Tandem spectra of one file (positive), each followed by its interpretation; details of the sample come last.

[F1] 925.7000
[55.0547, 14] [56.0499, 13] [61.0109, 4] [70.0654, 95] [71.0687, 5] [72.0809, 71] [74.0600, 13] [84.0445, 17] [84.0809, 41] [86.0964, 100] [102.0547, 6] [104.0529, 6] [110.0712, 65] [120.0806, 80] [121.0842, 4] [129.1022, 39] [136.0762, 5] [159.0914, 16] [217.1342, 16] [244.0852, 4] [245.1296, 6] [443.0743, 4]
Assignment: Fragments with one fitting formula: 159.0914 C10H11N2+, 129.1022 C6H13N2O+, 120.0806 C8H10N+, 110.0712 C5H8N3+, 102.0547 C4H8NO2+, 86.0964 C5H12N+, 84.0809 C5H10N+, 84.0445 C4H6NO+, 74.0600 C3H8NO+, 72.0809 C4H10N+, 70.0654 C4H8N+, 56.0499 C3H6N+, 55.0547 C4H7+. Often a marker: 159.0914 (tryptophan immonium), 120.0806 (phenylalanine immonium), 110.0712 (histidine immonium); isomers are possible. It comes off at 4.5 min.

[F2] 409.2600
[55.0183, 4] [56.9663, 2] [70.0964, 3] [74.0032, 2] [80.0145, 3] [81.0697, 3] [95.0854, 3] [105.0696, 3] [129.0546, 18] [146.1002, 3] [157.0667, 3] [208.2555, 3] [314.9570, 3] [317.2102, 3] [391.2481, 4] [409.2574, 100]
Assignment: Fragments with one fitting formula: 129.0546 C6H9O3+, 105.0696 C8H9+, 95.0854 C7H11+, 81.0697 C6H9+, 55.0183 C3H3O+. It comes off at 4.6 min.

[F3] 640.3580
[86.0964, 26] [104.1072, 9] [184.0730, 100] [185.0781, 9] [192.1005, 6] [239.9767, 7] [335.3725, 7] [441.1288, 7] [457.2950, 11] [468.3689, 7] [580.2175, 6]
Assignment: Fragments with one fitting formula: 104.1072 C5H14NO+, 86.0964 C5H12N+. It comes off at 6.4 min.

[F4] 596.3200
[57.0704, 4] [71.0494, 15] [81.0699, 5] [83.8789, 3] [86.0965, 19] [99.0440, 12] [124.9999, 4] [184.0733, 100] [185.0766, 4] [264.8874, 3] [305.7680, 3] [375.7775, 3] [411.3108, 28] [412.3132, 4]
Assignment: A weak lead: PS 21:1;O, C27H50NO11P, [M+H]+. It comes off at 6.7 min.
Annotated peaks: m/z 57.0704 C4H9+ | m/z 71.0494 C4H7O+ | m/z 81.0699 C6H9+ | m/z 86.0965 C5H12N+ | m/z 99.0440 C5H7O2+ | m/z 124.9999 C2H6O4P+ | m/z 184.0733 C5H15NO4P+ | m/z 411.3108 C24H43O5+

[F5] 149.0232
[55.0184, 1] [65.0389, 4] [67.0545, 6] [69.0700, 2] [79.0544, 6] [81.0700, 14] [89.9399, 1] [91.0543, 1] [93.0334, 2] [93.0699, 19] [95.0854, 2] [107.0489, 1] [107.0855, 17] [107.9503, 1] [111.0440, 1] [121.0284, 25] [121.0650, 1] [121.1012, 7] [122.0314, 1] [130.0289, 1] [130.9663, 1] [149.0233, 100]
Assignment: Composition C8H5O3+; not identified further. It comes off at 6.8 min.

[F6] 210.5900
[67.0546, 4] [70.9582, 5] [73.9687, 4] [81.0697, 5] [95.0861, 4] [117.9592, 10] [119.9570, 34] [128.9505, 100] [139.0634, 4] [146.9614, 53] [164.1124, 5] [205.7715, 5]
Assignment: Reads as inorganic or metal-containing ion. It comes off at 6.9 min.

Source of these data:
Sample origin: Mus musculus
Instrument: Q Exactive
Study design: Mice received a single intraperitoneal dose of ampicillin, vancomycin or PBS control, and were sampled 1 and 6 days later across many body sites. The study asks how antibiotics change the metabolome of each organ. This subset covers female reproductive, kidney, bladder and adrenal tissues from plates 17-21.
This injection: method: C18 reverse phase, positive ESI, Q Exactive; sex: female; material: kidney; extract: methanol-water (1:1)
Data set: ABX 3D Mouse Plates 17-21
Repository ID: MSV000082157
